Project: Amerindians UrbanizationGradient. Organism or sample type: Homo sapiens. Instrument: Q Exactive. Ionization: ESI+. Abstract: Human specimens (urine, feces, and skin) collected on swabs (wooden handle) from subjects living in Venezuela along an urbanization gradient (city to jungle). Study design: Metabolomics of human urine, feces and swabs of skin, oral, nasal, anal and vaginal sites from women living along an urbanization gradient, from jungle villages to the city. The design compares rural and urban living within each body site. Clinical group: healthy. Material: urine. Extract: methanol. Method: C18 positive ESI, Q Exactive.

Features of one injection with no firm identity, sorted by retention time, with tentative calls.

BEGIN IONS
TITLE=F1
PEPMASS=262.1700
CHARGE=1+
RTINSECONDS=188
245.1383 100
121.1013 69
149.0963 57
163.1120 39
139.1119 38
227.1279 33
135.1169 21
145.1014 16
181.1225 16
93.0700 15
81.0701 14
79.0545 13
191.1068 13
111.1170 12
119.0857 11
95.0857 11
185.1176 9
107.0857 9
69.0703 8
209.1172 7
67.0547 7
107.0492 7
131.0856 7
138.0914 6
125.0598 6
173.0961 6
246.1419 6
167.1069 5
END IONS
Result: By mass alone: 111.1170 C8H15+, 95.0857 C7H11+, 81.0701 C6H9+, 69.0703 C5H9+, 67.0547 C5H7+.

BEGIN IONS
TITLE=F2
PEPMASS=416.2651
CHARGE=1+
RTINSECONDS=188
416.2646 100 C21H38NO7+ (precursor)
195.1380 28 C12H19O2+
149.1327 27 C11H17+
159.1171 22 C12H15+
60.0813 17 C3H10N+
177.1275 15 C12H17O+
81.0701 13 C6H9+
85.0286 12 C4H5O2+
135.1168 12 C10H15+
67.0547 11 C5H7+
95.0856 10 C7H11+
93.0700 8 C7H9+
219.1382 8 C14H19O2+
339.1808 8 C18H27O6+
133.1013 7 C10H13+
321.1693 6 C18H25O5+
144.1021 6 C7H14NO2+
107.0856 5 C8H11+
213.1485 5 C12H21O3+
173.1326 4 C13H17+
201.1275 4 C14H17O+
239.1640 4 C14H23O3+
131.0856 4 C10H11+
109.1012 4 C8H13+
121.1011 4 C9H13+
237.1486 4 C14H21O3+
97.0649 3 C6H9O+
117.0699 3 C9H9+
END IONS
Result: Ion C21H38NO7+, likely [M+H]+ of C21H37NO7; structure open. Class: Fatty Acyls. (p = 0.95)

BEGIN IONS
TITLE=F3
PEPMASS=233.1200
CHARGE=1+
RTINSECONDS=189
109.1013 100 C8H13+
133.1013 57 C10H13+
107.0856 28 C8H11+
151.1120 24 C10H15O+
67.0547 17 C5H7+
81.0701 17 C6H9+
105.0700 14 C8H9+
93.0700 11 C7H9+
91.0544 11 C7H7+
123.1169 8 C9H15+
69.0703 7 C5H9+
83.0493 6 C5H7O+
95.0856 5 C7H11+
233.1173 5
161.1327 4
79.0545 4 C6H7+
END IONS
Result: Best ion formula, uncertain: C11H21O3S+. This spectrum alone may not be enough to confirm it. (p = 0.60)

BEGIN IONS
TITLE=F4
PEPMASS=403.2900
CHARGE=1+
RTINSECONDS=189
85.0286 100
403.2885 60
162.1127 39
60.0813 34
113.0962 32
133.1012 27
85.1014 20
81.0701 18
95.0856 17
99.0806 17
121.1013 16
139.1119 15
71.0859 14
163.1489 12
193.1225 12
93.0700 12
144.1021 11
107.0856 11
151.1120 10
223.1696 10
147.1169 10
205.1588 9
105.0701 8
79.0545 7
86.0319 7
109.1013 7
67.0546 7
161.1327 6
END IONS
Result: By mass alone: 163.1489 C12H19+, 161.1327 C12H17+, 151.1120 C10H15O+, 147.1169 C11H15+, 133.1012 C10H13+, 121.1013 C9H13+, 109.1013 C8H13+, 107.0856 C8H11+, 105.0701 C8H9+, 95.0856 C7H11+, 93.0700 C7H9+, 85.1014 C6H13+, 85.0286 C4H5O2+, 81.0701 C6H9+, 79.0545 C6H7+, 71.0859 C5H11+, 67.0546 C5H7+, 60.0813 C3H10N+. Commonly read as 85.0286 (the acylcarnitine marker), though other structures fit.

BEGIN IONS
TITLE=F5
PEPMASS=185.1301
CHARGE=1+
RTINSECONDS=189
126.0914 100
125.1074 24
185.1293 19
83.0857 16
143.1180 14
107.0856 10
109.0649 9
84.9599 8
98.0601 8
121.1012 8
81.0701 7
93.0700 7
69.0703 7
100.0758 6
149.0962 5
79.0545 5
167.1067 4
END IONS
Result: By mass alone: 125.1074 C7H13N2+, 121.1012 C9H13+, 107.0856 C8H11+, 93.0700 C7H9+, 83.0857 C6H11+, 81.0701 C6H9+, 69.0703 C5H9+.

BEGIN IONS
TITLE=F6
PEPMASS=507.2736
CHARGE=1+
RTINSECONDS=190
313.2154 100 C21H29O2+
295.2043 84
331.2264 73 C21H31O3+
253.1952 54 C19H25+
301.2160 45 C20H29O2+
271.2055 37 C19H27O+
277.2165 32 C18H29O2+
95.0856 28 C7H11+
141.0183 27 C6H5O4+
283.2054 27 C20H27O+
107.0857 26 C8H11+
81.0701 25 C6H9+
135.1169 23 C10H15+
121.1013 23 C9H13+
277.1936 21 C13H29N2O2S+
267.2108 19 C20H27+
133.1012 18 C10H13+
157.1013 17 C12H13+
145.1015 17 C11H13+
159.1171 17 C12H15+
93.0700 16 C7H9+
147.1171 16 C11H15+
251.1796 14
85.0287 14 C4H5O2+
109.1013 14 C8H13+
171.1173 13 C13H15+
131.0857 13 C10H11+
105.0700 12 C8H9+
END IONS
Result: Ion C23H43N2O8S+, likely [M+H]+ of C23H42N2O8S; structure open. This scan alone may not settle the call. (p = 0.72)

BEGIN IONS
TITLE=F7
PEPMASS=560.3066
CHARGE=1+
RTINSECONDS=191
313.2158 100
331.2267 92 C21H31O3+
295.2053 79 C21H27O+
301.2158 64 C20H29O2+
85.0286 45 C4H5O2+
253.1951 41 C19H25+
283.2054 32 C20H27O+
384.2749 30 C21H38NO5+
141.0183 29 C6H5O4+
271.2055 19 C19H27O+
277.1949 18 C21H25+
213.1276 14 C15H17O+
319.2268 13 C20H31O3+
349.2377 12 C21H33O4+
95.0856 11 C7H11+
113.0234 11 C5H5O3+
267.2106 11 C20H27+
159.0291 10 C6H7O5+
107.0856 10 C8H11+
145.1013 10 C11H13+
185.0964 10 C13H13O+
255.2108 9 C19H27+
135.1169 9 C10H15+
227.1795 9 C17H23+
81.0701 9 C6H9+
159.1171 9 C12H15+
560.3074 9 C27H46NO11+ (precursor)
157.1013 9 C12H13+
END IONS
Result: Composition C27H46NO11+; not identified further. Class: Steroids and steroid derivatives. (p = 0.92)

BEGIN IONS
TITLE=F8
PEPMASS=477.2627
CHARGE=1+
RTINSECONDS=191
85.0286 100 C4H5O2+
477.2632 86 C22H41N2O7S+ (precursor)
122.0271 52 C3H8NO2S+
130.0500 38 C5H8NO3+
255.1590 24 C14H23O4+
60.0813 21 C3H10N+
164.0378 21 C5H10NO3S+
330.1733 16 C16H28NO4S+
130.0863 14 C6H12NO2+
76.0219 11 C2H6NS+
144.1021 11 C7H14NO2+
118.0322 11 C4H8NOS+
153.1276 9 C10H17O+
372.1843 9 C18H30NO5S+
135.1169 9 C10H15+
146.0272 7 C5H8NO2S+
376.1782 5 C17H30NO6S+
315.1338 5
247.1691 5 C16H23O2+
84.0445 5 C4H6NO+
END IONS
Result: Ion C22H41N2O7S+, likely [M+H]+ of C22H40N2O7S; structure open. (p = 0.72)

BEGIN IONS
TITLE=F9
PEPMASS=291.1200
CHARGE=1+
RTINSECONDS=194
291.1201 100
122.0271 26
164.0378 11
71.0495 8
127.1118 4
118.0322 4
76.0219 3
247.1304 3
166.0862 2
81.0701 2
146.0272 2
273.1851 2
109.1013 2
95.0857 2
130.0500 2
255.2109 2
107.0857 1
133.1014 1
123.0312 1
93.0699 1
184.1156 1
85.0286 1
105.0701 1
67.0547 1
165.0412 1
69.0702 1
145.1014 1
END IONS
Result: Best ion formula, uncertain: C14H20NaO5+. This ion alone may not settle the call.

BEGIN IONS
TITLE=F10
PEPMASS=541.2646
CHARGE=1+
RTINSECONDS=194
347.2222 100 C21H31O4+
329.2112 88 C21H29O3+
311.2000 31 C21H27O2+
149.1327 19 C11H17+
299.2002 16 C20H27O2+
269.1898 14 C19H25O+
365.2327 12 C21H33O5+
243.1744 10 C17H23O+
271.2054 10 C19H27O+
293.1896 10 C21H25O+
225.1640 9 C17H21+
317.2111 9 C20H29O3+
141.0182 9 C6H5O4+
348.2254 8
253.1947 7 C19H25+
283.2053 6 C20H27O+
330.2144 6
147.1169 6 C11H15+
85.0286 6 C4H5O2+
175.1119 6 C12H15O+
287.2001 5 C19H27O2+
281.1898 5 C20H25O+
251.1794 5 C19H23+
161.0962 5 C11H13O+
107.0857 5 C8H11+
227.1437 4 C16H19O+
95.0857 4 C7H11+
END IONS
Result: [M+H]+ of C27H40O11; a weak lead is CC12CCC(OC3OC(C(=O)O)C(O)C(O)C3O)CC1CCC1C2C(=O)CC2(C)C1CCC2(O)C(=O)CO or something close to it. Class: Steroids and steroid derivatives. (p = 0.52).
Structure candidates for C27H40O11 [M+H]+, most likely first: CC12CCC(OC3OC(C(=O)O)C(O)C(O)C3O)CC1CCC1C2C(=O)CC2(C)C1CCC2(O)C(=O)CO (33%); CC12CCC(O)CC1CCC1C2C(=O)CC2(C)C1CCC2(O)C(=O)COC1OC(C(=O)O)C(O)C(O)C1O (23%); other (44%)

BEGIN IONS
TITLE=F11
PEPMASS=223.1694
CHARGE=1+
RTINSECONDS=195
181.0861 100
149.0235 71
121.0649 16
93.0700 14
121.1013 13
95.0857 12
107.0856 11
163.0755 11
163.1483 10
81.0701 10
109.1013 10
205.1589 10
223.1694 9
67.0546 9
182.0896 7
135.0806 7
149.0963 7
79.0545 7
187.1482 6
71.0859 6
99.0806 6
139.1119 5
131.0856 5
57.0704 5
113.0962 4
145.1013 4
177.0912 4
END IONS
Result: Composition C14H23O2+; not identified further. Some main peaks are unassigned, so the spectrum may be mixed.

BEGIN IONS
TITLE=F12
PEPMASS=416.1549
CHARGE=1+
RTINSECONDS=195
149.0235 100 C8H5O3+
223.0968 15 C12H15O4+
239.1643 12 C14H23O3+
205.0860 4 C12H13O3+
END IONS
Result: [M+NH4]+ of C18H22O10; a weak lead is CCCCOC(=O)c1ccccc1C(=O)OC1OC(C(=O)O)C(O)C(O)C1O or something close to it. Class: Organooxygen compounds. (p = 0.68).
Structure candidates for C18H22O10 [M+NH4]+, most likely first: CCCCOC(=O)c1ccccc1C(=O)OC1OC(C(=O)O)C(O)C(O)C1O (68%); other (32%)

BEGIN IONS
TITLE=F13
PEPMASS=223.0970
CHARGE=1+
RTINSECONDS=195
149.0236 100 C8H5O3+
181.0861 83 C10H13O3+
93.0700 13 C7H9+
107.0856 12 C8H11+
95.0856 12 C7H11+
121.1013 11 C9H13+
121.0649 11 C8H9O+
81.0701 10 C6H9+
163.0756 10 C10H11O2+
163.1484 10
147.0806 9 C10H11O+
109.1013 9 C8H13+
205.1591 8
67.0547 8 C5H7+
187.1483 7
79.0545 7 C6H7+
149.0962 6 C10H13O+
135.0806 6 C9H11O+
57.0705 5 C4H9+
145.1013 5 C11H13+
131.0857 5 C10H11+
159.1171 5
99.0806 5 C6H11O+
131.0493 4 C9H7O+
91.0543 4 C7H7+
149.1326 4
71.0859 4 C5H11+
135.1168 4 C10H15+
END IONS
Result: Ion C12H15O4+, likely [M+H]+ of C12H14O4; structure open. (p = 0.90)

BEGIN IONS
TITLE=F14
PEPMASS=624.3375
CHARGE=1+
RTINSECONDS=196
412.2852 100 C26H38NO3+
337.2526 56 C24H33O+
76.0396 40 C2H6NO2+
319.2420 38 C24H31+
209.1327 21 C16H17+
81.0701 20 C6H9+
158.0814 17 C7H12NO3+
159.1171 17 C12H15+
227.1434 17 C16H19O+
213.1639 16 C16H21+
413.2881 13
199.1481 13 C15H19+
211.1485 12 C16H19+
107.0856 11 C8H11+
93.0700 9 C7H9+
227.1791 9 C17H23+
145.1013 9 C11H13+
161.1327 9 C12H17+
225.1641 8 C17H21+
147.1169 8 C11H15+
223.1482 8 C17H19+
133.1012 8 C10H13+
338.2561 7
105.0700 7 C8H9+
229.1591 6 C16H21O+
131.0856 6 C10H11+
157.1013 6 C12H13+
95.0856 6 C7H11+
END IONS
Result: [M+H-H2O]+ of C32H51NO12; a weak lead is CC(CCC(=O)NCC(=O)O)C1CCC2C3C(O)CC4CC(OC5OC(C(=O)O)C(O)C(O)C5O)CCC4(C)C3CC(O)C12C or something close to it. Class: Steroids and steroid derivatives. (p = 0.51).
Structure candidates for C32H51NO12 [M+H-H2O]+, most likely first: CC(CCC(=O)NCC(=O)O)C1CCC2C3C(O)CC4CC(OC5OC(C(=O)O)C(O)C(O)C5O)CCC4(C)C3CC(O)C12C (12%); CC(CCC(=O)NCC(=O)O)C1CCC2C3C(O)CC4CC(O)CCC4(C)C3CC(OC3OC(C(=O)O)C(O)C(O)C3O)C12C (in silico) (6%); CC(CCC(=O)NCC(=O)O)C1CCC2C3CCC4CC(OC5OC(C(=O)O)C(O)C(O)C5O)CC(O)C4(C)C3CC(O)C12C (5%); other (77%)

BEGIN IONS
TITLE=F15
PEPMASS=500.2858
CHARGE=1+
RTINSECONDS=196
271.2056 100 C19H27O+
253.1953 61 C19H25+
141.0183 23 C6H5O4+
289.2160 22 C19H29O2+
447.2383 13 C25H35O7+
213.1639 13 C16H21+
171.1170 11 C13H15+
97.0649 9 C6H9O+
272.2089 8
197.1325 7 C15H17+
175.1484 6 C13H19+
159.1172 6 C12H15+
307.2265 6 C19H31O3+
161.1328 5 C12H17+
145.1013 5 C11H13+
465.2490 5 C25H37O8+
211.1484 5 C16H19+
429.2275 5 C25H33O6+
254.1984 5
147.1171 4 C11H15+
131.0856 4 C10H11+
157.1014 4 C12H13+
END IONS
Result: [M+NH4]+ of C25H38O9; a weak lead is 11-beta-hydroxyandrosterone-3-glucuronide, CC12CC(O)C3C(CCC4CC(OC5OC(C(=O)O)C(O)C(O)C5O)CCC43C)C1CCC2=O or something close to it. Class: Steroids and steroid derivatives. (p = 0.51).
Structure candidates for C25H38O9 [M+NH4]+, most likely first: 11-beta-hydroxyandrosterone-3-glucuronide, CC12CC(O)C3C(CCC4CC(OC5OC(C(=O)O)C(O)C(O)C5O)CCC43C)C1CCC2=O (41%); CC12CCC3C(CCC4CC(OC5OC(C(=O)O)C(O)C(O)C5O)CC(O)C43C)C1CCC2=O (7%); other (52%)

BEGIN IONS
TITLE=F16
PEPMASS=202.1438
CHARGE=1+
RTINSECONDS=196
114.1278 100 C7H16N+
160.1334 16 C8H18NO2+
156.1385 13 C9H18NO+
END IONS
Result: [M+H]+ of C10H19NO3, probably N-Acetylaminooctanoic acid, CCCCCCC(NC(C)=O)C(=O)O. Class: Carboxylic acids and derivatives. (p = 0.73).
Structure candidates for C10H19NO3 [M+H]+, most likely first: N-Acetylaminooctanoic acid, CCCCCCC(NC(C)=O)C(=O)O (73%); other (27%)

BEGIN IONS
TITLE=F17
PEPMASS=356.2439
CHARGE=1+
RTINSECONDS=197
356.2439 100 C19H34NO5+ (precursor)
99.0805 90 C6H11O+
71.0859 63 C5H11+
85.0286 27 C4H5O2+
167.1432 20 C11H19O+
60.0813 20 C3H10N+
144.1020 7 C7H14NO2+
149.1326 6 C11H17+
297.1691 6 C16H25O5+
81.0701 5 C6H9+
135.1168 5 C10H15+
97.0649 4 C6H9O+
93.0700 4 C7H9+
107.0857 4 C8H11+
133.1011 4 C10H13+
END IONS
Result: Tentatively the lipid CAR 12:2;O (C19H33NO5, [M+H]+). (p = 0.83)

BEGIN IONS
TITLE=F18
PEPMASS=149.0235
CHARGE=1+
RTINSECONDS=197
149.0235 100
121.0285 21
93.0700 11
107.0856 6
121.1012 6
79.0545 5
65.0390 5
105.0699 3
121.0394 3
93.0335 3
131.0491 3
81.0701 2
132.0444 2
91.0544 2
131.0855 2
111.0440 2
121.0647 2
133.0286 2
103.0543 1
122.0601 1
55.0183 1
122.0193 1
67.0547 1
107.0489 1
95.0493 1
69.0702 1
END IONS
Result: Composition C8H5O3+; not identified further.

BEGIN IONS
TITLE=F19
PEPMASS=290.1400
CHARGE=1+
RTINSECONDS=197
122.0271 100 C3H8NO2S+
123.1169 67 C9H15+
81.0701 60 C6H9+
164.0378 46 C5H10NO3S+
77.0059 45 C2H5OS+
94.0323 39 C2H8NOS+
71.0495 28 C4H7O+
67.0547 26 C5H7+
169.1226 22 C10H17O2+
133.1013 19 C10H13+
151.1120 19 C10H15O+
244.1369 18 C12H22NO2S+
127.1118 17 C8H15O+
109.1013 16 C8H13+
76.0219 14 C2H6NS+
271.2054 13
95.0856 12 C7H11+
118.0322 12 C4H8NOS+
253.1957 12
272.1315 11 C13H22NO3S+
93.0700 11 C7H9+
121.1012 10 C9H13+
69.0703 10 C5H9+
155.0890 10 C9H15S+
290.1420 10 C13H24NO4S+ (precursor)
88.0395 9 C3H6NO2+
146.0271 9 C5H8NO2S+
107.0857 9 C8H11+
END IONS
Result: Best ion formula, uncertain: C13H24NO4S+. (p = 0.77)
